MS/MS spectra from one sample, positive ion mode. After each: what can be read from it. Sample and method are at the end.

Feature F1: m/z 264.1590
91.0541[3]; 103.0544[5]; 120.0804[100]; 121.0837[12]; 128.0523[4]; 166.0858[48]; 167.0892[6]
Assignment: [M+H]+ of C15H21NO3; a weak lead is 2-(4-methylpentanoylamino)-3-phenylpropanoic acid, CC(C)CCC(=O)NC(Cc1ccccc1)C(=O)O or something close to it. RT 8.1 min.
Assigned peaks: 103.0544: C8H7+ | 120.0804: C8H10N+ | 166.0858: C9H12NO2+

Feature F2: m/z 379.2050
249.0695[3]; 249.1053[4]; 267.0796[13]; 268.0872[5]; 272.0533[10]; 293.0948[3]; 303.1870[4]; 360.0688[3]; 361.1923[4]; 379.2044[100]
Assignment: Best ion formula, uncertain: C20H31N2O3S+. A better scan would help confirm this. RT 9.2 min.
Assigned peaks: 249.0695: C12H13N2O2S+ | 249.1053: C13H17N2OS+ | 267.0796: C12H15N2O3S+ | 268.0872: C12H16N2O3S+• | 293.0948: C14H17N2O3S+ | 379.2044: C20H31N2O3S+ precursor

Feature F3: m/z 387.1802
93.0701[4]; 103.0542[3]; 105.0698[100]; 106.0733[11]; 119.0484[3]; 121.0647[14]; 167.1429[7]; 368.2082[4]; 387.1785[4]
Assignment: Tentatively Cc1ccc(C2OC3COC(c4ccc(C)cc4)OC3C(C(O)CO)O2)cc1 (C22H26O6, [M+H]+). RT 9.0 min.
Candidates for C22H26O6 [M+H]+, with the chance of each: Cc1ccc(C2OC3COC(c4ccc(C)cc4)OC3C(C(O)CO)O2)cc1, p=51% | Cc1ccc(C2OCC(C3OC(c4ccc(C)cc4)OC3C(O)CO)O2)cc1, p=5% | Cc1ccc(C2OCC(C(O)C(O)C3COC(c4ccc(C)cc4)O3)O2)cc1, p=4% | other, p=40%
Assigned peaks: 105.0698: C8H9+ | 121.0647: C8H9O+ | 167.1429: C11H19O+ | 387.1785: C22H27O6+ precursor

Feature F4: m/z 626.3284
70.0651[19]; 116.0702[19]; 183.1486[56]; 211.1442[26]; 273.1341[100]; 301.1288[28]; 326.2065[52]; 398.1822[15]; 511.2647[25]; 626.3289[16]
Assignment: Ion C31H44N7O7+, likely [M+H]+ of C31H43N7O7; structure open. RT 7.9 min.
Assigned peaks: 70.0651: C4H8N+ | 116.0702: C5H10NO2+ | 183.1486: C10H19N2O+ | 211.1442: C11H19N2O2+ | 326.2065: C16H28N3O4+ | 398.1822: C20H24N5O4+ | 511.2647: C26H35N6O5+ | 626.3289: C31H44N7O7+ precursor

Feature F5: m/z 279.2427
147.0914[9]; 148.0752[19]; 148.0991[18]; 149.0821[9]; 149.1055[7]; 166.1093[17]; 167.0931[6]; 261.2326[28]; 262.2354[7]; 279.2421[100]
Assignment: Ion C17H31N2O+, likely [M+H]+ of C17H30N2O; structure open. RT 8.5 min.
Assigned peaks: 147.0914: C9H11N2+ | 148.0752: C9H10NO+ | 148.0991: C9H12N2+• | 166.1093: C9H14N2O+• | 261.2326: C17H29N2+ | 279.2421: C17H31N2O+ precursor

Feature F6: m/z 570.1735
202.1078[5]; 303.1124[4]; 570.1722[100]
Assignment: Ion C23H37N3NaO6S3+, likely [M+Na]+ of C23H37N3O6S3; structure open. This ion alone may not settle the call. RT 8.1 min.
Assigned peaks: 202.1078: C9H16NO4+ | 303.1124: C19H15N2O2+ | 570.1722: C23H37N3NaO6S3+ precursor

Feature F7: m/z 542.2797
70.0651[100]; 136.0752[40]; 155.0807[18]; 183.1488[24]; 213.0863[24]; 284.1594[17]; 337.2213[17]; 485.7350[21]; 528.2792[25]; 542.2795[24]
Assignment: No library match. Formula: undetermined. Small ions: 136.0752 C8H10NO+, 70.0651 C4H8N+. Possible markers: 136.0752 (tyrosine immonium), 70.0651 (proline immonium). RT 8.0 min.

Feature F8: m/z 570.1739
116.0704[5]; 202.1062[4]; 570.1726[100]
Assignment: Ion C23H37N3NaO6S3+, likely [M+Na]+ of C23H37N3O6S3; structure open. This ion alone may not settle the call. RT 8.1 min.
Assigned peaks: 116.0704: C5H10NO2+ | 570.1726: C23H37N3NaO6S3+ precursor

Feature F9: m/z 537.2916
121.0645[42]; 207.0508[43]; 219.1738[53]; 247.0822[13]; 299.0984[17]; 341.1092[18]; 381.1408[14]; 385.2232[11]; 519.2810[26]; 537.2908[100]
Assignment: Ion C26H41N4O8+, likely [M+H]+ of C26H40N4O8; structure open. RT 9.0 min.
Assigned peaks: 121.0645: C8H9O+ | 219.1738: C15H23O+ | 247.0822: C11H11N4O3+ | 299.0984: C11H15N4O6+ | 341.1092: C13H17N4O7+ | 381.1408: C16H21N4O7+ | 385.2232: C21H29N4O3+ | 519.2810: C26H39N4O7+ | 537.2908: C26H41N4O8+ precursor

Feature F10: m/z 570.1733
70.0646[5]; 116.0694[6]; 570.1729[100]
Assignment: The ion is C23H37N3NaO6S3+. This ion alone may not settle the call. RT 8.1 min.

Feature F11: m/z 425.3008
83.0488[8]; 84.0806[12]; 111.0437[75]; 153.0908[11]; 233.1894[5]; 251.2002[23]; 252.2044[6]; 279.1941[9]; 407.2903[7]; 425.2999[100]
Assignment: Best ion formula, uncertain: C23H41N2O5+. RT 8.8 min.
Assigned peaks: 83.0488: C5H7O+ | 84.0806: C5H10N+ | 111.0437: C6H7O2+ | 153.0908: C9H13O2+ | 233.1894: C16H25O+ | 251.2002: C16H27O2+ | 407.2903: C23H39N2O4+ | 425.2999: C23H41N2O5+ precursor

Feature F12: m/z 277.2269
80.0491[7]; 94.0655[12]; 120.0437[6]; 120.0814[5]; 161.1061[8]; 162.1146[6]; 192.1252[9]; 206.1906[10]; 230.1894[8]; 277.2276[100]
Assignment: Best ion formula, uncertain: C17H29N2O+. RT 9.2 min.
Assigned peaks: 80.0491: C5H6N+ | 94.0655: C6H8N+ | 120.0437: C7H6NO+ | 120.0814: C8H10N+ | 162.1146: C10H14N2+• | 192.1252: C11H16N2O+• | 206.1906: C14H24N+ | 230.1894: C16H24N+ | 277.2276: C17H29N2O+ precursor

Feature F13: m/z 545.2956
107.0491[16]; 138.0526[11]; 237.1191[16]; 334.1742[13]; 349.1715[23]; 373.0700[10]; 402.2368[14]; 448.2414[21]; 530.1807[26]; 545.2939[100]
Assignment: Ion C26H42N4NaO7+, likely [M+Na]+ of C26H42N4O7; structure open. RT 8.2 min.
Assigned peaks: 107.0491: C7H7O+ | 138.0526: C5H9NNaO2+ | 237.1191: C7H17N4O5+ | 334.1742: C15H25N3NaO4+ | 349.1715: C13H25N4O7+ | 402.2368: C20H33N3NaO4+ | 448.2414: C21H35N3NaO6+ | 545.2939: C26H42N4NaO7+ precursor

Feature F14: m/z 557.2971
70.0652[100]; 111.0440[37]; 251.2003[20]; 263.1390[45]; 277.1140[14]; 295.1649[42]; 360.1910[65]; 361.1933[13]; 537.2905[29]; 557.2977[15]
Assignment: Ion C29H41N4O7+, likely [M+H]+ of C29H40N4O7; structure open. RT 8.7 min.
Assigned peaks: 70.0652: C4H8N+ | 111.0440: C6H7O2+ | 251.2003: C16H27O2+ | 263.1390: C14H19N2O3+ | 277.1140: C9H17N4O6+ | 295.1649: C15H23N2O4+ | 360.1910: C19H26N3O4+ | 557.2977: C29H41N4O7+ precursor

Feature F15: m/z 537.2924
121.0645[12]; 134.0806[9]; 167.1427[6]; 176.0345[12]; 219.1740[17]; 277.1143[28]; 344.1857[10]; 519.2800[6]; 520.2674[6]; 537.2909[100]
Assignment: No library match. Ranked ion formulas (unconfirmed): C26H41N4O8+ (85% of fragment height). Precursor loses NH3 to 520.2674. Small ions: 167.1427 C11H19O+, 121.0645 C8H9O+. RT 8.5 min.

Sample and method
Source: Burkholderia thailandensis
Instrument: impact II
Material: bacterial culture extract
Extract: ethyl acetate (100%)
MassIVE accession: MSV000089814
